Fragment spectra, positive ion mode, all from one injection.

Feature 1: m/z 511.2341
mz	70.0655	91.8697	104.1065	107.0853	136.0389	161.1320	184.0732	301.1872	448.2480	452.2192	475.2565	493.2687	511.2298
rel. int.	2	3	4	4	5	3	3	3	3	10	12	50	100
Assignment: Mass differences fit HCl to 475.2565. Low-mass fragments fit 161.1320 C12H17+, 136.0389 C7H6NO2+, 107.0853 C8H11+, 104.1065 C5H14NO+. No confident formula. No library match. Eluted at 5.4 min.

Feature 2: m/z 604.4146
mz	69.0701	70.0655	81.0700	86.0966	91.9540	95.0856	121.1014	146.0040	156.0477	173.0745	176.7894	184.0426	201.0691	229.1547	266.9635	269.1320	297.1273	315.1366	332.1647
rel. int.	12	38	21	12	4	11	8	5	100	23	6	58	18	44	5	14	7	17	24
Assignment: Low-mass fragments fit 121.1014 C9H13+, 95.0856 C7H11+, 86.0966 C5H12N+, 81.0700 C6H9+, 70.0655 C4H8N+, 69.0701 C5H9+. Commonly read as 70.0655 (proline immonium), though other structures fit. No confident formula. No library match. Eluted at 5.5 min.

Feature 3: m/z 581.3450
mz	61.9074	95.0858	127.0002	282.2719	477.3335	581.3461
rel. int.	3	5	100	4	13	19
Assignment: Best ion formula, uncertain: C33H50NaO7+. Confidence 0.89. Eluted at 5.5 min.
Chance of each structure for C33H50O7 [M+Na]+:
CC(CC=CC(C)(C)O)C1CCC2(C)C3C(O)C=C4C(CCC(OC(=O)CC(=O)O)C4(C)C)C3(C=O)CCC12C 0.22
CC(C)=CC(O)CC(C)C1CCC2(C)C3C(O)C=C4C(CCC(OC(=O)CC(=O)O)C4(C)C)C3(C=O)CCC12C 0.04
none of these 0.74
Peak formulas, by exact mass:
m/z 581.3461 C33H50NaO7+ (precursor)
m/z 477.3335 C30H46NaO3+
m/z 127.0002 C3H4NaO4+
m/z 95.0858 C7H11+

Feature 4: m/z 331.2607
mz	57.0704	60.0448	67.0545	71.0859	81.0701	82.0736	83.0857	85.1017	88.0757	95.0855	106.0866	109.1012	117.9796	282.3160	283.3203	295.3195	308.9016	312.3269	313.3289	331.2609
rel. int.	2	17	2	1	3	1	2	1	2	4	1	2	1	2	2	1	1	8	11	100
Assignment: Low-mass fragments fit 109.1012 C8H13+, 106.0866 C4H12NO2+, 95.0855 C7H11+, 88.0757 C4H10NO+, 85.1017 C6H13+, 83.0857 C6H11+, 81.0701 C6H9+, 71.0859 C5H11+, 67.0545 C5H7+, 60.0448 C2H6NO+, 57.0704 C4H9+. No confident formula. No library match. Eluted at 5.6 min.

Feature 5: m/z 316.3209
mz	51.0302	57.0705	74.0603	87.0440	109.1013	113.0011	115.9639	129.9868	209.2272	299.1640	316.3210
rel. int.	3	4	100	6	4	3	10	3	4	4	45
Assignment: Best ion formula, uncertain: C19H42NO2+. Confidence 0.87. Eluted at 5.6 min.
Peak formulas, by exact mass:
m/z 316.3210 C19H42NO2+ (precursor)
m/z 87.0440 C4H7O2+
m/z 74.0603 C3H8NO+

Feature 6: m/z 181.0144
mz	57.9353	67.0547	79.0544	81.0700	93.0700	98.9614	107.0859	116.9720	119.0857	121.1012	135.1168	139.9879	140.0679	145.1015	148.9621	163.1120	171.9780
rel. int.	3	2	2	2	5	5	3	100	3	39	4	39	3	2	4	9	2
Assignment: Likely inorganic or metal-containing ion. Confidence 0.80. Eluted at 5.6 min.

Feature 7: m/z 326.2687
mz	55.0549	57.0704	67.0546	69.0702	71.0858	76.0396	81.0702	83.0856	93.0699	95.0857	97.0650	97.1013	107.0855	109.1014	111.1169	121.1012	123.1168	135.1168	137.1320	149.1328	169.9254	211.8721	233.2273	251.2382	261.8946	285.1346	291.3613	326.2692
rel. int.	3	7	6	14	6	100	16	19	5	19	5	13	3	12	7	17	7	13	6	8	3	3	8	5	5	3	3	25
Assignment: Likely the lipid FA 17:1 amide of glycine (C19H35NO3, [M+H]+). Confidence 0.76. Eluted at 5.7 min.
Peak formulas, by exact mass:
m/z 326.2692 C19H36NO3+ (precursor)
m/z 233.2273 C17H29+ loss of C2H7NO3
m/z 149.1328 C11H17+
m/z 137.1320 C10H17+
m/z 135.1168 C10H15+
m/z 123.1168 C9H15+
m/z 121.1012 C9H13+
m/z 111.1169 C8H15+
m/z 109.1014 C8H13+
m/z 97.1013 C7H13+
m/z 97.0650 C6H9O+
m/z 95.0857 C7H11+
m/z 93.0699 C7H9+
m/z 83.0856 C6H11+
m/z 81.0702 C6H9+
m/z 76.0396 C2H6NO2+
m/z 71.0858 C5H11+
m/z 69.0702 C5H9+
m/z 67.0546 C5H7+
m/z 57.0704 C4H9+

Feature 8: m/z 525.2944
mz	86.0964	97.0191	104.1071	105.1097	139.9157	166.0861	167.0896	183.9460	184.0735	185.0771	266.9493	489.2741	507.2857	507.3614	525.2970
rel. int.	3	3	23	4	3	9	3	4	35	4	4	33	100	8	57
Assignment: Mass differences fit 2 H2O to 489.2741. Candidate ion formulas, none certain: C30H41N2O6+, score 0.54. If C30H41N2O6+: fragments: 507.2857 C30H39N2O5+, 489.2741 C30H37N2O4+, 166.0861 C9H12NO2+, 104.1071 C5H14NO+. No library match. Eluted at 5.7 min.

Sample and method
Source: Homo sapiens
MS platform: Q Exactive
Study design: Pilot metabolomics of people with rheumatoid arthritis on a diet intervention. Feces, blood plasma and blood serum were sampled before (day -14), at start (day 0) and after (day +14) the diet.
Sample: treatment: Rox diet; time: day 0 of diet; material: feces; clinical group: rheumatoid arthritis
Title: Pilot Data - Human Rheumatoid arthritis
Tags: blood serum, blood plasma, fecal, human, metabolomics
